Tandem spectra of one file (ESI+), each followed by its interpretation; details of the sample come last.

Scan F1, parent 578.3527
83.0860;0.53 C6H11+
97.1015;0.54 C7H13+
125.0961;0.91 C8H13O+
175.0963;0.58 C8H15O4+
189.1119;0.91 C9H17O4+
213.1118;0.52 C11H17O4+
227.1274;1.00 C12H19O4+
245.1378;0.40 C12H21O5+
355.2108;0.49 C19H31O6+
373.2215;0.58 C19H33O7+
387.2372;0.37 C20H35O7+
401.2162;0.40 C20H33O8+
525.3046;0.41 C28H45O9+ (loss of 2 H2O + NH3)
543.3152;0.36 C28H47O10+ (loss of H2O + NH3)
Annotation: Ion formula probably C28H52NO11+. It comes off at 279 s.

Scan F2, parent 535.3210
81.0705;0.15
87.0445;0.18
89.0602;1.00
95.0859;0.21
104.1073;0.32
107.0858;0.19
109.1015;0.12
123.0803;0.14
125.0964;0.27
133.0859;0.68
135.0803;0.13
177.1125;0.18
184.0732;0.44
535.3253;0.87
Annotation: Small ions: 125.0964 C8H13O+, 109.1015 C8H13+, 107.0858 C8H11+, 104.1073 C5H14NO+, 95.0859 C7H11+, 89.0602 C4H9O2+, 87.0445 C4H7O2+, 81.0705 C6H9+. Commonly read as 104.1073 (choline), 89.0602 (polyethylene glycol unit), though other structures fit. No formula scored well. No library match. It comes off at 282 s.

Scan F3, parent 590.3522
83.0860;0.28 C6H11+
89.0602;0.33 C4H9O2+
97.1015;0.50 C7H13+
123.0805;0.34 C8H11O+
125.0961;0.78 C8H13O+
133.0859;0.21
189.1119;0.73 C9H17O4+
213.1117;0.28 C11H17O4+
227.1274;1.00 C12H19O4+
228.1308;0.25
245.1377;0.27 C12H21O5+
369.2266;0.20 C20H33O6+
413.2165;0.22 C21H33O8+
555.3140;0.24 C29H47O10+ (loss of H2O + NH3)
Annotation: Ion formula probably C29H52NO11+. The call may need more than this one scan. It comes off at 283 s.

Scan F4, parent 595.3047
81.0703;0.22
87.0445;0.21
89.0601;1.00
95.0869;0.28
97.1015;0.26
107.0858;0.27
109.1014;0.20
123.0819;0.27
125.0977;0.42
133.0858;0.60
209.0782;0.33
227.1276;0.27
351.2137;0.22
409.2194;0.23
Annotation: Small ions: 109.1014 C8H13+, 107.0858 C8H11+, 97.1015 C7H13+, 89.0601 C4H9O2+, 87.0445 C4H7O2+, 81.0703 C6H9+. Commonly read as 89.0601 (polyethylene glycol unit), though other structures fit. No formula scored well. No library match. It comes off at 284 s.

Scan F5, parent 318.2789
81.0704;0.08 C6H9+
83.0861;0.03
91.0546;0.17 C7H7+
95.0859;0.09 C7H11+
101.0600;0.04
109.1014;0.05 C8H13+
111.0443;0.05
123.1170;0.03
129.0546;0.05
136.1120;0.09 C9H14N+
147.0649;0.02
183.1742;1.00 C12H23O+
184.1775;0.16
318.2786;0.34 precursor
Annotation: Ion C21H36NO+, likely [M]+ of C21H36NO; structure open. It comes off at 285 s.
Structure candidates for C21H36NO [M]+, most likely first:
  13% CCCCCCCCC(=O)CCC[N+](C)(C)Cc1ccccc1 (in silico)
  87% not listed

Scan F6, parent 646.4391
87.0444;0.02
89.0601;0.18 C4H9O2+
97.1015;0.02
107.0858;0.01
109.1014;0.01
125.0960;0.03
133.0858;0.13
171.1377;1.00 C10H19O2+
172.1410;0.12
177.1120;0.03
189.1117;0.03
215.1637;0.02
227.1271;0.04
303.2158;0.01
Annotation: [M+NH4]+ of C30H60O13; best candidate, uncertain: CCCCCCCC(=O)OCCOCCOCCOCCOCCOCCOCCOCCOCCOCCOCCO. This scan alone may not settle the call. It comes off at 278 s.
Structure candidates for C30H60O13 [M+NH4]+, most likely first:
  64% CCCCCCCC(=O)OCCOCCOCCOCCOCCOCCOCCOCCOCCOCCOCCO
  6% CCCCC(CC)C(=O)OCCOCCOCCOCCOCCOCCOCCOCCOCCOCCOCCO
  30% not listed

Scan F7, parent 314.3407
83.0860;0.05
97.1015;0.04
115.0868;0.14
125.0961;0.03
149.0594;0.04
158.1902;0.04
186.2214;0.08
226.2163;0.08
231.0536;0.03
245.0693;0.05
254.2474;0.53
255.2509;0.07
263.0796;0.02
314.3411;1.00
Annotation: Composition C20H44NO+; not identified further. This scan alone may not settle the call. It comes off at 286 s.

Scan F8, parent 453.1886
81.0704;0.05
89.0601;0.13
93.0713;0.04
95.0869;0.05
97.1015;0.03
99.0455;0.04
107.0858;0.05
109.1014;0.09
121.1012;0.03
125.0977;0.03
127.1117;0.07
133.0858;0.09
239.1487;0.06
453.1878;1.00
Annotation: Small ions: 121.1012 C9H13+, 109.1014 C8H13+, 107.0858 C8H11+, 97.1015 C7H13+, 89.0601 C4H9O2+, 81.0704 C6H9+. Commonly read as 89.0601 (polyethylene glycol unit), though other structures fit. No formula scored well. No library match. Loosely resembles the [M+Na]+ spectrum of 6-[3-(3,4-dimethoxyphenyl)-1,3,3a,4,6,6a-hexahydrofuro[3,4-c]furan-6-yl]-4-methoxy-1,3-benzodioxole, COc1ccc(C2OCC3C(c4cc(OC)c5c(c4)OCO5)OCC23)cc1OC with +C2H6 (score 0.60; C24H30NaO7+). It comes off at 280 s.

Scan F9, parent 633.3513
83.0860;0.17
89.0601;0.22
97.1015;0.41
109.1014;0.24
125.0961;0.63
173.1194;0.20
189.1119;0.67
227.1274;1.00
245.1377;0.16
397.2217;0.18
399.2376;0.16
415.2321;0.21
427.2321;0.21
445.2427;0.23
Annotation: Small ions: 125.0961 C8H13O+, 109.1014 C8H13+, 97.1015 C7H13+, 89.0601 C4H9O2+, 83.0860 C6H11+. Commonly read as 89.0601 (polyethylene glycol unit), though other structures fit. No formula scored well. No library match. It comes off at 281 s.

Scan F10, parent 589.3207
83.0860;0.29 C6H11+
97.1015;0.36 C7H13+
111.0806;0.16 C7H11O+
125.0961;0.58 C8H13O+
153.0907;0.20 C9H13O2+
175.0962;0.26 C8H15O4+
189.1118;0.57 C9H17O4+
213.1118;0.44 C11H17O4+
227.1274;1.00 C12H19O4+
383.2056;0.34 C20H31O7+
397.2214;0.19 C21H33O7+
401.2162;0.39 C20H33O8+
415.2319;0.21 C21H35O8+
553.2997;0.16 C29H45O10+ (loss of 2 H2O)
Annotation: Ion formula probably C29H49O12+. It comes off at 285 s.

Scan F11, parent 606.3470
83.0860;0.23 C6H11+
97.1015;0.28 C7H13+
125.0961;0.46 C8H13O+
171.1013;0.15 C9H15O3+
175.0963;0.22 C8H15O4+
189.1118;0.50 C9H17O4+
213.1118;0.46 C11H17O4+
227.1274;1.00 C12H19O4+
383.2056;0.42 C20H31O7+
397.2214;0.22 C21H33O7+
401.2163;0.53 C20H33O8+
415.2320;0.27 C21H35O8+
553.2997;0.25 C29H45O10+ (loss of 2 H2O + NH3)
571.3101;0.21 C29H47O11+ (loss of H2O + NH3)
Annotation: Ion formula probably C29H52NO12+. It comes off at 286 s.

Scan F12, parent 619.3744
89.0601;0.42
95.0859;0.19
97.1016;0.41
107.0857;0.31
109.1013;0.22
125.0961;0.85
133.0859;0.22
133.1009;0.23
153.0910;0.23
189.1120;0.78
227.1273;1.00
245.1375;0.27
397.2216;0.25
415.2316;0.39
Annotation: Small ions: 125.0961 C8H13O+, 109.1013 C8H13+, 107.0857 C8H11+, 97.1016 C7H13+, 95.0859 C7H11+, 89.0601 C4H9O2+. Commonly read as 89.0601 (polyethylene glycol unit), though other structures fit. No formula scored well. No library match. It comes off at 280 s.

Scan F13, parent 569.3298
89.0601;0.09 C4H9O2+
97.1015;0.10 C7H13+
107.0858;0.06 C8H11+
125.0961;0.13 C8H13O+
181.1221;0.06 C11H17O2+
183.0992;0.06 C8H16NaO3+
189.1119;0.06 C9H17O4+
201.0544;0.10 C12H9O3+
211.0939;0.07 C9H16NaO4+
227.1273;0.09 C12H19O4+
286.1433;0.19
381.2244;0.15 C19H34NaO6+
409.2189;0.18 C20H34NaO7+
569.3289;1.00 precursor
Annotation: Composition C28H50NaO10+; not identified further. This scan alone may not settle the call. It comes off at 282 s.

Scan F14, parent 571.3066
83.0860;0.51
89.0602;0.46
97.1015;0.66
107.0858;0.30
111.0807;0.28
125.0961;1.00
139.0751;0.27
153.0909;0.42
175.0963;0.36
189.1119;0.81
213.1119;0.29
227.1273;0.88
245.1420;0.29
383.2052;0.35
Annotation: Small ions: 111.0807 C7H11O+, 107.0858 C8H11+, 97.1015 C7H13+, 89.0602 C4H9O2+, 83.0860 C6H11+. Commonly read as 89.0602 (polyethylene glycol unit), though other structures fit. Tentative formulas, best first: C24H47N2O13+ 0.17. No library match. It comes off at 287 s.

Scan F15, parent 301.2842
81.0704;0.02
95.0858;0.02
101.0600;0.02
109.1014;0.01
111.0442;0.02
129.0546;0.02
183.1741;0.02
240.2317;1.00 C15H30NO+ (loss of C2H7NO)
241.2350;0.20
242.2379;0.01
301.2846;0.13 precursor
Annotation: [M+H]+ of C17H36N2O2; probably lauramidopropyl dimethylamine oxide, CCCCCCCCCCCC(=O)NCCC[N+](C)(C)[O-] or a near isomer. Likely class: Fatty Acyls. It comes off at 286 s.
Structure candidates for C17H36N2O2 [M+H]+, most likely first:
  76% lauramidopropyl dimethylamine oxide, CCCCCCCCCCCC(=O)NCCC[N+](C)(C)[O-]
  24% not listed

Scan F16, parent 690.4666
87.0445;0.03
89.0601;0.20 C4H9O2+
97.1015;0.01
107.0859;0.01
109.1012;0.01
125.0961;0.02
133.0858;0.13
171.1377;1.00 C10H19O2+
172.1410;0.12
177.1118;0.04
184.0726;0.01
189.1119;0.02
215.1637;0.02
227.1273;0.02
Annotation: [M+NH4]+ of C32H64O14, probably CCCCCCCC(=O)OCCOCCOCCOCCOCCOCCOCCOCCOCCOCCOCCOCCO. Likely class: Fatty Acyls. It comes off at 278 s.
Structure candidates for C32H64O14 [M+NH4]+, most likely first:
  76% CCCCCCCC(=O)OCCOCCOCCOCCOCCOCCOCCOCCOCCOCCOCCOCCO
  24% not listed

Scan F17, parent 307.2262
81.0704;0.36 C6H9+
83.0860;0.40 C6H11+
93.0702;0.91 C7H9+
107.0857;0.77 C8H11+
109.1026;0.38
119.0858;0.38 C9H11+
127.1117;0.67 C8H15O+
135.0804;0.94 C9H11O+
147.1167;1.00 C11H15+
153.0908;0.94 C9H13O2+
189.1271;0.48 C13H17O+
191.1064;0.37 C12H15O2+
207.1377;0.58 C13H19O2+
289.2206;0.81
Annotation: Ion C19H31O3+, likely [M+H]+ of C19H30O3; structure open. It comes off at 280 s.

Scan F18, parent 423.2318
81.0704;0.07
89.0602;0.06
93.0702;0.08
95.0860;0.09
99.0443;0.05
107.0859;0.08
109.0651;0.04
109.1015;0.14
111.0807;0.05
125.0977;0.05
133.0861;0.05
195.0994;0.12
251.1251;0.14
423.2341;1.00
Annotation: Small ions: 111.0807 C7H11O+, 109.1015 C8H13+, 109.0651 C7H9O+, 107.0859 C8H11+, 99.0443 C5H7O2+, 95.0860 C7H11+, 93.0702 C7H9+, 89.0602 C4H9O2+, 81.0704 C6H9+. Commonly read as 89.0602 (polyethylene glycol unit), though other structures fit. No formula scored well. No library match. It comes off at 282 s.

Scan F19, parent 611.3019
83.0860;0.03 C6H11+
89.0601;0.02 C4H9O2+
97.1014;0.04 C7H13+
125.0961;0.06 C8H13O+
189.1118;0.04 C9H17O4+
197.0781;0.09 C8H14NaO4+
211.0937;0.18 C9H16NaO4+
213.1118;0.04 C11H17O4+
227.1272;0.09 C12H19O4+
423.1976;0.20 C20H32NaO8+
424.2008;0.05
437.2137;0.11 C21H34NaO8+
438.2174;0.03
611.3023;1.00 precursor
Annotation: Ion formula probably C29H48NaO12+. It comes off at 285 s.

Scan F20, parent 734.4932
87.0445;0.04
89.0602;0.22 C4H9O2+
109.1014;0.02
125.0963;0.02
131.0703;0.01
133.0859;0.14
171.1378;1.00 C10H19O2+
172.1411;0.12
177.1121;0.04 C8H17O4+
184.0733;0.02
189.1124;0.01
215.1638;0.02
227.1270;0.02
303.2155;0.01
Annotation: [M+NH4]+ of C34H68O15, probably CCCCCCCC(=O)OCCOCCOCCOCCOCCOCCOCCOCCOCCOCCOCCOCCOCCO. It comes off at 279 s.
Structure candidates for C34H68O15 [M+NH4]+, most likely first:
  73% CCCCCCCC(=O)OCCOCCOCCOCCOCCOCCOCCOCCOCCOCCOCCOCCOCCO
  4% CCCCC(CC)C(=O)OCCOCCOCCOCCOCCOCCOCCOCCOCCOCCOCCOCCOCCO
  23% not listed

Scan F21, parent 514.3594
89.0602;0.13 C4H9O2+
133.0859;0.08
171.1377;1.00 C10H19O2+
172.1411;0.13
177.1119;0.03
497.3327;0.01
Annotation: [M+NH4]+ of C24H48O10; best candidate, uncertain: CCCCCCCC(=O)OCCOCCOCCOCCOCCOCCOCCOCCO. Likely class: Fatty Acyls. It comes off at 276 s.
Structure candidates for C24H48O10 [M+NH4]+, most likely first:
  69% CCCCCCCC(=O)OCCOCCOCCOCCOCCOCCOCCOCCO
  31% not listed

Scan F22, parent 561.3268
83.0860;0.63 C6H11+
97.1015;0.69 C7H13+
111.0806;0.37 C7H11O+
125.0961;1.00 C8H13O+
175.0963;0.61 C8H15O4+
189.1119;0.95 C9H17O4+
213.1118;0.55 C11H17O4+
227.1273;0.90 C12H19O4+
245.1377;0.33 C12H21O5+
355.2108;0.39 C19H31O6+
373.2215;0.40 C19H33O7+
387.2372;0.26 C20H35O7+
401.2162;0.28 C20H33O8+
525.3050;0.30 C28H45O9+ (loss of 2 H2O)
Annotation: Ion formula probably C28H49O11+. It comes off at 279 s.

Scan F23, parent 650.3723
89.0601;0.26 C4H9O2+
97.1015;0.30 C7H13+
109.1014;0.20 C8H13+
125.0961;0.48 C8H13O+
173.1171;0.17 C9H17O3+
189.1119;0.60 C9H17O4+
227.1274;1.00 C12H19O4+
245.1379;0.15 C12H21O5+
397.2215;0.21 C21H33O7+
399.2369;0.20 C21H35O7+
415.2320;0.24 C21H35O8+
427.2321;0.24 C22H35O8+
445.2425;0.36 C22H37O9+
569.3305;0.16 C30H49O10+ (loss of CH7NO3)
Annotation: Ion formula probably C31H56NO13+. It comes off at 283 s.

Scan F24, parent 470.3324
89.0602;0.13 C4H9O2+
95.0859;0.01
107.0857;0.01
109.1026;0.02
125.0961;0.01
133.0859;0.09
171.1378;1.00 C10H19O2+
172.1411;0.13
177.1120;0.03
453.3139;0.01
Annotation: [M+NH4]+ of C22H44O9, probably CCCCCCCC(=O)OCCOCCOCCOCCOCCOCCOCCO. It comes off at 276 s.
Structure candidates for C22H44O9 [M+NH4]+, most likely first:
  73% CCCCCCCC(=O)OCCOCCOCCOCCOCCOCCOCCO
  27% not listed

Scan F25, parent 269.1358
81.0704;0.23 C6H9+
83.0861;0.09 C6H11+
93.0703;0.15 C7H9+
95.0859;0.27 C7H11+
99.0808;0.08 C6H11O+
107.0870;0.13
109.1014;0.16 C8H13+
121.1012;0.12 C9H13+
125.0961;0.08 C8H13O+
127.1116;0.10 C8H15O+
135.1185;0.08
240.2318;0.70
251.2003;0.19
269.1353;1.00 precursor
Annotation: Ion formula probably C12H22NaO5+. It comes off at 277 s.

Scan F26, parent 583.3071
83.0860;0.04 C6H11+
89.0602;0.08 C4H9O2+
97.1015;0.05 C7H13+
125.0961;0.07 C8H13O+
133.0858;0.05
183.0991;0.04 C8H16NaO3+
189.1120;0.04 C9H17O4+
197.0782;0.05 C8H14NaO4+
211.0938;0.08 C9H16NaO4+
227.1273;0.09 C12H19O4+
395.2032;0.14 C19H32NaO7+
409.2187;0.07 C20H34NaO7+
423.1974;0.05 C20H32NaO8+
583.3079;1.00 precursor
Annotation: Ion formula probably C28H48NaO11+. It comes off at 280 s.

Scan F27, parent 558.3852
87.0445;0.01
89.0601;0.15 C4H9O2+
109.1014;0.01
125.0960;0.01
133.0858;0.10
171.1377;1.00 C10H19O2+
172.1410;0.13
177.1118;0.03
215.1637;0.01
541.3621;0.01
Annotation: [M+NH4]+ of C26H52O11, probably CCCCCCCC(=O)OCCOCCOCCOCCOCCOCCOCCOCCOCCO. Likely class: Fatty Acyls. It comes off at 277 s.
Structure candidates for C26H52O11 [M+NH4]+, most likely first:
  74% CCCCCCCC(=O)OCCOCCOCCOCCOCCOCCOCCOCCOCCO
  5% CCCCC(CC)C(=O)OCCOCCOCCOCCOCCOCCOCCOCCOCCO
  21% not listed

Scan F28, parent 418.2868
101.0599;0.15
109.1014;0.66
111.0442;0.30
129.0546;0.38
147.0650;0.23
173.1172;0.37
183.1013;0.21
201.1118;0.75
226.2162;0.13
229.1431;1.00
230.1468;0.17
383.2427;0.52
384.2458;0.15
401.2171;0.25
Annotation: Small ions: 111.0442 C6H7O2+, 109.1014 C8H13+, 101.0599 C5H9O2+. No formula scored well. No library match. It comes off at 286 s.

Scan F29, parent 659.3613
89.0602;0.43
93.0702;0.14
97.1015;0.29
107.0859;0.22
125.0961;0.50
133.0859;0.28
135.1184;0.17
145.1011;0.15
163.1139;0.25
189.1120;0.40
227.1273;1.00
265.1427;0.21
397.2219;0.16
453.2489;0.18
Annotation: Small ions: 145.1011 C11H13+, 107.0859 C8H11+, 97.1015 C7H13+, 93.0702 C7H9+, 89.0602 C4H9O2+. Commonly read as 89.0602 (polyethylene glycol unit), though other structures fit. No formula scored well. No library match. It comes off at 287 s.

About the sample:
Listed for the study as a whole: Homo sapiens, environmental samples
Acquired on: Orbitrap (Q-Exactive)
Preparation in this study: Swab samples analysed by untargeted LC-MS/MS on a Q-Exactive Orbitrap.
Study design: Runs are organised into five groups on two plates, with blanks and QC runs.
This injection: material: swab
Repository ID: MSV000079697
